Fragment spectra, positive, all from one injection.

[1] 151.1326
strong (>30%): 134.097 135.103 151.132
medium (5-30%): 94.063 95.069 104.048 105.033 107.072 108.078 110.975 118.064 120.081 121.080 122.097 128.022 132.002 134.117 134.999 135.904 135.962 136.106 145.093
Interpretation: Neutral losses: C4H8 to 95.069. Formula: undetermined. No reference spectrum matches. Elutes at 2.4 min.

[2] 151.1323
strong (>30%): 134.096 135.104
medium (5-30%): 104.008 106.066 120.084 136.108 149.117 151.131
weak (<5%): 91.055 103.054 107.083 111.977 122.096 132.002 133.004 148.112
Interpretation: Best ion formula, uncertain: C10H16N+. What was isolated is the M+1 isotope of that ion. Elutes at 4.7 min.

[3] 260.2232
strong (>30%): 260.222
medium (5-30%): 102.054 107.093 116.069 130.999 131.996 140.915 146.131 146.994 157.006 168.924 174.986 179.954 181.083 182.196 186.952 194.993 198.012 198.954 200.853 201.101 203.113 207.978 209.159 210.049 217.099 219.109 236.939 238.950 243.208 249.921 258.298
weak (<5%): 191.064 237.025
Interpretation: Low-mass fragments fit 116.069 C5H10NO2+, 102.054 C4H8NO2+. Formula: undetermined. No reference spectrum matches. Elutes at 6.2 min.

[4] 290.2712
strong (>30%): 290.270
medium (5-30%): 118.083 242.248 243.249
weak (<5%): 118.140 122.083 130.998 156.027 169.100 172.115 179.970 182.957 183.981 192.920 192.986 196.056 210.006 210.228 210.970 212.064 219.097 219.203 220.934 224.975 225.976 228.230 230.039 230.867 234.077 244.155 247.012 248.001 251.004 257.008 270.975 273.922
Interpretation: Best ion formula, uncertain: C16H36NO3+. This scan alone may not settle the call. Elutes at 7.2 min.

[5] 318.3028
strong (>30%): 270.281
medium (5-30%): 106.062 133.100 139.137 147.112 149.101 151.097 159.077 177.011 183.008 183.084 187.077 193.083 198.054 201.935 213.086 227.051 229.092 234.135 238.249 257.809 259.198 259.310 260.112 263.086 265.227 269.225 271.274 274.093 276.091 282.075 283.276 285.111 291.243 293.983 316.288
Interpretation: Best ion formula, uncertain: C18H40NO3+. This scan alone may not settle the call. Elutes at 8.2 min.

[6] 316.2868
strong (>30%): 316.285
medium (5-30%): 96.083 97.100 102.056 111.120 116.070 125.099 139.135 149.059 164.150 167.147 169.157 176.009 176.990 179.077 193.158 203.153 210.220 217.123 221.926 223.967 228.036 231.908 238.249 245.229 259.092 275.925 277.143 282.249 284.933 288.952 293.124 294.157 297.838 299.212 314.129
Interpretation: Best ion formula, uncertain: C18H38NO3+. Elutes at 8.3 min.

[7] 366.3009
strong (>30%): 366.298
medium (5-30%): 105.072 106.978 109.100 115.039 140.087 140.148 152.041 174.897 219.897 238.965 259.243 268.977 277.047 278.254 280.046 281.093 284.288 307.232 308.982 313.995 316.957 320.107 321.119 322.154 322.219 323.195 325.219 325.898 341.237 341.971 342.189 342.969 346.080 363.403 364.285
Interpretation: Composition C20H41NNaO3+; not identified further. Another ion of the same compound would help confirm this. Elutes at 8.7 min.

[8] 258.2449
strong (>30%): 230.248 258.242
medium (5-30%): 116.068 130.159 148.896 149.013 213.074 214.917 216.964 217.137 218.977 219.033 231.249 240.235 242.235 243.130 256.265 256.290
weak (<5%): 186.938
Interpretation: Neutral losses: H2O to 240.235, CO to 230.248. Low-mass fragments fit 130.159 C8H20N+. Formula: undetermined. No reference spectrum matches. Elutes at 9.2 min.

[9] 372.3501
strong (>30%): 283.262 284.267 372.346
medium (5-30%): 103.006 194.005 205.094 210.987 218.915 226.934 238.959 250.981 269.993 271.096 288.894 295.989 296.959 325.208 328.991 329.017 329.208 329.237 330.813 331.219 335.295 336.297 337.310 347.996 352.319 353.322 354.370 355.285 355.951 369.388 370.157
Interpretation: Best ion formula, uncertain: C22H46NO3+. This scan alone may not settle the call. Elutes at 9.8 min.
Peaks: m/z 283.262 C18H35O2+; m/z 337.310 C22H41O2+; m/z 372.346 C22H46NO3+ precursor

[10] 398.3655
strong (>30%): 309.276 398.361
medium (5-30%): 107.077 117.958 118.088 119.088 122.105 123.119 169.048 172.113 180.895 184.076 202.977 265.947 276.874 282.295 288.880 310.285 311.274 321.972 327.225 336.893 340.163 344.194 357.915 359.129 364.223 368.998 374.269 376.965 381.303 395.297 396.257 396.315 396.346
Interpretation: Low-mass fragments fit 118.088 C5H12NO2+. Formula candidates: C24H48NO3+ (26% of fragment height). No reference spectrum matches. Elutes at 10.0 min.

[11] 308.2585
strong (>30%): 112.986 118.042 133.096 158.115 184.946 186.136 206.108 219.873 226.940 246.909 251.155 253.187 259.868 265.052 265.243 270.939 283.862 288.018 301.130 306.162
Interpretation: Best ion formula, uncertain: C17H35NNaO2+. Another ion of the same compound would help confirm this. Elutes at 10.1 min.

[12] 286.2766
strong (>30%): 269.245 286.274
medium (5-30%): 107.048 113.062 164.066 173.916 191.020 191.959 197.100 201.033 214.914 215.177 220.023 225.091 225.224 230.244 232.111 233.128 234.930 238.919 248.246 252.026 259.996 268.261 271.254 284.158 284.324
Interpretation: Best ion formula, uncertain: C17H36NO2+. Elutes at 10.1 min.

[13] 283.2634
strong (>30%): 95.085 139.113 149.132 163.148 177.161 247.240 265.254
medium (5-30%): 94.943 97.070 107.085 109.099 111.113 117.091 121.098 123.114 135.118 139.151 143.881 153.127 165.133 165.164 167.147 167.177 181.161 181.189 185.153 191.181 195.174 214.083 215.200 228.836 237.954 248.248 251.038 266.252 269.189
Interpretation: Composition C18H35O2+; not identified further. Elutes at 10.3 min.

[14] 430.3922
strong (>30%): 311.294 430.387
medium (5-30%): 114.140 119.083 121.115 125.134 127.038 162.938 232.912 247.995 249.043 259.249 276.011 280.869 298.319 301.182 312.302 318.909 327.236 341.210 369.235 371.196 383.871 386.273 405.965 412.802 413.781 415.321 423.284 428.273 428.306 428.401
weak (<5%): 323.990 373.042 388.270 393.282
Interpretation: Best ion formula, uncertain: C25H52NO4+. Elutes at 10.5 min.

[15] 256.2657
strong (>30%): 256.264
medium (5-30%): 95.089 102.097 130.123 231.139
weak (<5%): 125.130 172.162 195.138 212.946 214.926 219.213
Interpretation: Best ion formula, uncertain: C16H34NO+. This scan alone may not settle the call. Elutes at 11.3 min.

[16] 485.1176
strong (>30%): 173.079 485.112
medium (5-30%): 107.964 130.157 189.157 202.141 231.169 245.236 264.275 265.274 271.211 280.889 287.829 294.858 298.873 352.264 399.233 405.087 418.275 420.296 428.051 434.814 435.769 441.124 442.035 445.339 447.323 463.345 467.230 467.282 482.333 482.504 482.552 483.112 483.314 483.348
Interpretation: Neutral losses: CO2 to 441.124. Low-mass fragments fit 130.157 C8H20N+. Formula: undetermined. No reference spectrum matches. Elutes at 11.3 min.

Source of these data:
Organism or sample type: Streptococcus parasanguinis
Instrument: maXis
Material: biofilm extract
Title: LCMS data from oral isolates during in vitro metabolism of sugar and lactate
